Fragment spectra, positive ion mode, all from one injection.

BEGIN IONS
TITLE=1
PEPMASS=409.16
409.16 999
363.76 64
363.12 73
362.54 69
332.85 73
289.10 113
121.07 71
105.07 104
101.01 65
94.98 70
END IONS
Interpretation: Ion formula probably C22H26NaO6+. This ion alone may not settle the call. Observed at 5.7 min.

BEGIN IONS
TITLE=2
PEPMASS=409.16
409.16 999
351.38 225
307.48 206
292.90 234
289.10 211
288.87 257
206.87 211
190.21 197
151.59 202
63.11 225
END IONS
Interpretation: Ion formula probably C22H26NaO6+. This ion alone may not settle the call. Observed at 5.7 min.

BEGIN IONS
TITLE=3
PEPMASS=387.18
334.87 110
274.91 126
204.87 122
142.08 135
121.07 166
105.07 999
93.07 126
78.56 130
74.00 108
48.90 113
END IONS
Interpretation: Ion formula probably C22H27O6+. This scan alone may not settle the call. Observed at 5.8 min.

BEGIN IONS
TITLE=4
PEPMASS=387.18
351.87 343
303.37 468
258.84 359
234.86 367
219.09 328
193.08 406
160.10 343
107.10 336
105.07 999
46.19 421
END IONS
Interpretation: Ion formula probably C22H27O6+. This scan alone may not settle the call. Observed at 5.8 min.

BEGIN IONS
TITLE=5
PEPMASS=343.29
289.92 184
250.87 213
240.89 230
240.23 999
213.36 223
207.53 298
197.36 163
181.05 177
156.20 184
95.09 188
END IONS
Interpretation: Composition C19H39N2O3+; not identified further. This scan alone may not settle the call. Observed at 5.4 min.

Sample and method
Species named by the depositors: Actinomyces
Instrument: maXis
Project: ICBG Stuffs Upload
Keywords: proteomics
